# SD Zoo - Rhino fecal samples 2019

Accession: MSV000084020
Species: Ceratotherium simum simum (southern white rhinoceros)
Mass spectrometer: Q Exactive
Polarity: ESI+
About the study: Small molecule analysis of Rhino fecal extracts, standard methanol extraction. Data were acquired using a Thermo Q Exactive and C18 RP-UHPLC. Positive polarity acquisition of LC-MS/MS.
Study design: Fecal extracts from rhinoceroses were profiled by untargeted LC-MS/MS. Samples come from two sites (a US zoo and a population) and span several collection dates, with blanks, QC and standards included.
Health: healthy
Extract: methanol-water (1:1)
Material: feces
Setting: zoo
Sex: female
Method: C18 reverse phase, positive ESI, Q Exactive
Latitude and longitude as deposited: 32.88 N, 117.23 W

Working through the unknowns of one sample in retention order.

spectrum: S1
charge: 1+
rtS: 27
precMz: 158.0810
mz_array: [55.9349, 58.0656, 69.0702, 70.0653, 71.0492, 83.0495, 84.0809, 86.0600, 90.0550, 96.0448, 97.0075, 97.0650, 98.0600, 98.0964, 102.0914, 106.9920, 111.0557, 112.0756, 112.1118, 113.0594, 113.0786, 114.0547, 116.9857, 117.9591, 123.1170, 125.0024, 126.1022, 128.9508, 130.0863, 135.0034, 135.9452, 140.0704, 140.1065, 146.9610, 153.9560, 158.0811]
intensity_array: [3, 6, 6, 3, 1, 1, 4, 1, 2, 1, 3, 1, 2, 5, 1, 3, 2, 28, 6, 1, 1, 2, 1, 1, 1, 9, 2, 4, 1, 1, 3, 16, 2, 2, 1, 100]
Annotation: Likely formula C7H11NO3 ([M+H]+, ion C7H12NO3+).
Fragment ions: 58.0656: C3H8N+ | 69.0702: C5H9+ | 70.0653: C4H8N+ | 84.0809: C5H10N+ | 86.0600: C4H8NO+ | 90.0550: C3H8NO2+ | 97.0650: C6H9O+ | 98.0600: C5H8NO+ | 112.0756: C6H10NO+ | 114.0547: C5H8NO2+ | 130.0863: C6H12NO2+ | 140.0704: C7H10NO2+ | 158.0811: C7H12NO3+ (precursor)

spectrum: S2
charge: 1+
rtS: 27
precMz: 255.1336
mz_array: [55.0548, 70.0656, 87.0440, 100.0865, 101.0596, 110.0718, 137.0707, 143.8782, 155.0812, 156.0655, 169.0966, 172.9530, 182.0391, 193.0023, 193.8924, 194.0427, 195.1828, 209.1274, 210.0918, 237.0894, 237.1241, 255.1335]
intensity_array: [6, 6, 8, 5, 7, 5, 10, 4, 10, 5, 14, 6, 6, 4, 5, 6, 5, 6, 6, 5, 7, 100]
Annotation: Likely formula C12H18N2O4 ([M+H]+, ion C12H19N2O4+).
Fragment ions: 55.0548: C4H7+ | 70.0656: C4H8N+ | 87.0440: C4H7O2+ | 101.0596: C5H9O2+ | 137.0707: C7H9N2O+ | 155.0812: C7H11N2O2+ | 156.0655: C7H10NO3+ | 169.0966: C8H13N2O2+ | 209.1274: C11H17N2O2+ | 237.1241: C12H17N2O3+ | 255.1335: C12H19N2O4+ (precursor)

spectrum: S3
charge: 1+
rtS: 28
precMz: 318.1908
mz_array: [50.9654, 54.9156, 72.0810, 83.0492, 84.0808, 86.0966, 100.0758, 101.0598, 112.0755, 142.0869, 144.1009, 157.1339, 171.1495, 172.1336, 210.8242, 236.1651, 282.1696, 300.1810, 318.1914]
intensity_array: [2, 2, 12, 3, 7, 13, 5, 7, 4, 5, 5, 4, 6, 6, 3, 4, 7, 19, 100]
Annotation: Ion formula probably C15H28NO6+. This scan alone may not settle the call.
Fragment ions: 72.0810: C4H10N+ | 83.0492: C5H7O+ | 84.0808: C5H10N+ | 86.0966: C5H12N+ | 100.0758: C5H10NO+ | 101.0598: C5H9O2+ | 112.0755: C6H10NO+ | 142.0869: C7H12NO2+ | 144.1009: C7H14NO2+ | 172.1336: C9H18NO2+ | 236.1651: C14H22NO2+ | 282.1696: C15H24NO4+ | 300.1810: C15H26NO5+ | 318.1914: C15H28NO6+ (precursor)
Ranked candidates for C15H27NO6 [M+H]+: CC(C)C(O)(C(=O)OCC1CC[N+]2([O-])CCC(O)C12)C(C)O, p=0.17 | CC(C)C(O)(C(=O)OC1CC[N+]2([O-])CCC(CO)C12)C(C)O, p=0.11 | none of these, p=0.72

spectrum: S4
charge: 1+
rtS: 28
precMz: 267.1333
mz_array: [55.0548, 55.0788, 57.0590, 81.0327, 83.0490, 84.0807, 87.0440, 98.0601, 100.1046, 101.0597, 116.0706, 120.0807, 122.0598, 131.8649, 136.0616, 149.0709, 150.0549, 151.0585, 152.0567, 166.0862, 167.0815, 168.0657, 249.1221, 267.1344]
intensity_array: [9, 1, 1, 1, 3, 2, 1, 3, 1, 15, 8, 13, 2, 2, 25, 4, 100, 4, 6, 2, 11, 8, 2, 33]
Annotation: Ion formula probably C13H19N2O4+. This ion alone may not settle the call.
Fragment ions: 55.0548: C4H7+ | 101.0597: C5H9O2+ | 116.0706: C5H10NO2+ | 120.0807: C8H10N+ | 150.0549: C8H8NO2+ | 167.0815: C8H11N2O2+ | 168.0657: C8H10NO3+ | 267.1344: C13H19N2O4+ (precursor)

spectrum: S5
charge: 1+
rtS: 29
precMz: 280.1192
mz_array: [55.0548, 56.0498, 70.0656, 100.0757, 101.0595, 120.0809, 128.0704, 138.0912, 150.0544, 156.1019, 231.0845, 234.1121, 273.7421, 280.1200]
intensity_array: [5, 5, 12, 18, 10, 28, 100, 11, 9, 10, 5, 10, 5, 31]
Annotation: By mass alone: 156.1019 C8H14NO2+, 150.0544 C8H8NO2+, 138.0912 C8H12NO+, 128.0704 C6H10NO2+, 120.0809 C8H10N+, 101.0595 C5H9O2+, 100.0757 C5H10NO+. Often a marker: 120.0809 (phenylalanine immonium); isomers are possible. No formula scored well. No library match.

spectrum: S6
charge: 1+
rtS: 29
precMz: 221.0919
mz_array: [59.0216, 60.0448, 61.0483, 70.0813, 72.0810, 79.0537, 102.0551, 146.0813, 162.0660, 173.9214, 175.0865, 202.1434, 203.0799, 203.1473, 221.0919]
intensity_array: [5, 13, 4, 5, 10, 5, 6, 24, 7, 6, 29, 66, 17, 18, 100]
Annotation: Ion formula probably C11H13N2O3+.

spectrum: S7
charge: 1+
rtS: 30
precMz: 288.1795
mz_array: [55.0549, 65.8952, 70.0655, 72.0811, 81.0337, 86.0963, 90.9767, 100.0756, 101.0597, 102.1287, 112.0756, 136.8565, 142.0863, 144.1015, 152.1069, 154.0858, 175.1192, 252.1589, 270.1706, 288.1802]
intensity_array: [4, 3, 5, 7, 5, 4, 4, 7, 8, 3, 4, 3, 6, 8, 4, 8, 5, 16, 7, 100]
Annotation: Ion formula probably C14H26NO5+. This scan alone may not settle the call.
Fragment ions: 55.0549: C4H7+ | 70.0655: C4H8N+ | 72.0811: C4H10N+ | 81.0337: C5H5O+ | 86.0963: C5H12N+ | 100.0756: C5H10NO+ | 101.0597: C5H9O2+ | 112.0756: C6H10NO+ | 142.0863: C7H12NO2+ | 144.1015: C7H14NO2+ | 152.1069: C9H14NO+ | 154.0858: C8H12NO2+ | 252.1589: C14H22NO3+ | 270.1706: C14H24NO4+ | 288.1802: C14H26NO5+ (precursor)

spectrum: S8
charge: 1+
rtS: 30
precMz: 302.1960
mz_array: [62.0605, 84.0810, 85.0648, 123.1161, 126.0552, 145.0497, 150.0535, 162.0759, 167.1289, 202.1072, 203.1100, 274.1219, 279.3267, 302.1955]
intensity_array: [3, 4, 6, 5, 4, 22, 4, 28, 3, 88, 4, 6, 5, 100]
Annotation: [M+H]+ of C15H27NO5, probably CC1(C)CC(O)CC(C)(C)N1CCOC(=O)CCC(=O)O.
Fragment ions: 84.0810: C5H10N+ tetrahydropyridinium (piperidine type) | 85.0648: C5H9O+ | 123.1161: C9H15+ | 126.0552: C6H8NO2+ | 145.0497: C6H9O4+ (*CCOC(=O)CCC(=O)O) | 162.0759: C6H12NO4+ | 202.1072: C9H16NO4+ | 302.1955: C15H28NO5+ (precursor)
Ranked candidates for C15H27NO5 [M+H]+: CC1(C)CC(O)CC(C)(C)N1CCOC(=O)CCC(=O)O, p=0.72 | none of these, p=0.28

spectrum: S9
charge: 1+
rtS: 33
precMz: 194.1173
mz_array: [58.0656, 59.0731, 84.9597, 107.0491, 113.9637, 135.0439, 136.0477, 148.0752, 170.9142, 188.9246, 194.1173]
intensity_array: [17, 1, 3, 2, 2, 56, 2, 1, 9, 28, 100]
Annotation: [M]+ of C11H16NO2; best candidate, uncertain: (4-carboxyphenyl)methyl-trimethylazanium, C[N+](C)(C)Cc1ccc(C(=O)O)cc1. Class: Benzene and substituted derivatives.
Fragment ions: 58.0656: C3H8N+ | 135.0439: C8H7O2+ | 194.1173: C11H16NO2+ (precursor)
Ranked candidates for C11H16NO2 [M]+: (4-carboxyphenyl)methyl-trimethylazanium, C[N+](C)(C)Cc1ccc(C(=O)O)cc1, p=0.68 | (3-carboxyphenyl)methyl-trimethylazanium, C[N+](C)(C)Cc1cccc(C(=O)O)c1, p=0.03 | none of these, p=0.29

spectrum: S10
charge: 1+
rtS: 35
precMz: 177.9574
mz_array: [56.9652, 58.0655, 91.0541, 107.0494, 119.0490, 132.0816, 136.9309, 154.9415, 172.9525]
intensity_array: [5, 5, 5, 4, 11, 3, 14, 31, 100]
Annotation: Reads as inorganic or metal-containing ion.

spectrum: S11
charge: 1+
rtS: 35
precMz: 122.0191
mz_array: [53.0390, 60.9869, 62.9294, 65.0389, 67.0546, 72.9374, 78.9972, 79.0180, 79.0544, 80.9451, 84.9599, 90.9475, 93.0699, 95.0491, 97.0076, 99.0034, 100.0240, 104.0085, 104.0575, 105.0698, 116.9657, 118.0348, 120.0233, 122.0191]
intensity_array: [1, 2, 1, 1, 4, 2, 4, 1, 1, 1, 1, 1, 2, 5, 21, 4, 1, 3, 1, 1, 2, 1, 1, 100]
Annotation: Neutral losses: H2O to 104.0085. No formula scored well. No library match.

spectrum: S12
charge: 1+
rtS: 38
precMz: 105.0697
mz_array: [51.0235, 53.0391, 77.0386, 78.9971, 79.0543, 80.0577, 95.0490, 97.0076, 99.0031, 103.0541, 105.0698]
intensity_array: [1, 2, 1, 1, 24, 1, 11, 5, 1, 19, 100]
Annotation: The ion is C8H9+.

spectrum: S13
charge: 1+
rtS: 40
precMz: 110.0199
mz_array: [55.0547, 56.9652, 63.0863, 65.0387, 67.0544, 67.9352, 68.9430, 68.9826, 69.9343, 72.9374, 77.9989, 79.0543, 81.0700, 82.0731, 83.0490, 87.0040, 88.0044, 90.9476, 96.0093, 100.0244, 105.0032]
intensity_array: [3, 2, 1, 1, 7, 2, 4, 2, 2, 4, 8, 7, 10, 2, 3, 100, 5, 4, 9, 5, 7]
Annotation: Probably not a sample metabolite as such: magnesium adduct ion, MgC2H4N3O+. This scan alone may not settle the call.

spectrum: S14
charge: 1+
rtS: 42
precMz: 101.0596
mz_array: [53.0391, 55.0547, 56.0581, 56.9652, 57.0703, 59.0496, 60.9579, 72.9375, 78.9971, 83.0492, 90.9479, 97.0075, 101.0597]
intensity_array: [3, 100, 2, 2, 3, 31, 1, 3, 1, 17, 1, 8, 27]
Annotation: [M+H]+ of C5H8O2; best candidate, uncertain: 5-valerolactone, O=C1CCCCO1. Class: Lactones.
Fragment ions: 55.0547: C4H7+ | 59.0496: C3H7O+ | 83.0492: C5H7O+ | 101.0597: C5H9O2+ (precursor)
Ranked candidates for C5H8O2 [M+H]+: 5-valerolactone, O=C1CCCCO1, p=0.64 | Gamma-Valerolactone, CC1CCC(=O)O1, p=0.05 | none of these, p=0.31

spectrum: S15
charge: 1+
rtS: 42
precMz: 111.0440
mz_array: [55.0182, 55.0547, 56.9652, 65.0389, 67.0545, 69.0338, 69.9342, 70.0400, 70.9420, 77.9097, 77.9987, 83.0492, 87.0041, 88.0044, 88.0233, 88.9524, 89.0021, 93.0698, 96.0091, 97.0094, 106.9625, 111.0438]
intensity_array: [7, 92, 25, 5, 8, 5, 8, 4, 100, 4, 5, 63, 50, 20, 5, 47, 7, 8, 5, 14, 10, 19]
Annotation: The ion is C6H7O2+. Some main peaks are unassigned, so the spectrum may be mixed.

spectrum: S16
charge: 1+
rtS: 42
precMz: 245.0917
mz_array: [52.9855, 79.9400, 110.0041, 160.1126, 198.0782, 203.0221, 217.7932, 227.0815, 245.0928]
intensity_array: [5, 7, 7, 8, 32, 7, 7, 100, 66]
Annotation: Likely formula C13H12N2O3 ([M+H]+, ion C13H13N2O3+). This scan alone may not settle the call.
Fragment ions: 198.0782: C12H10N2O+• | 227.0815: C13H11N2O2+ | 245.0928: C13H13N2O3+ (precursor)
Ranked candidates for C13H12N2O3 [M+H]+: Penipyridone A, NC(=O)c1c[nH]c(C(O)c2ccccc2)cc1=O, p=0.10 | 7-methoxy-4,5-dihydro-2H-benzo[g]indazole-3-carboxylic acid, COc1ccc2c(c1)CCc1c-2n[nH]c1C(=O)O, p=0.04 | none of these, p=0.86
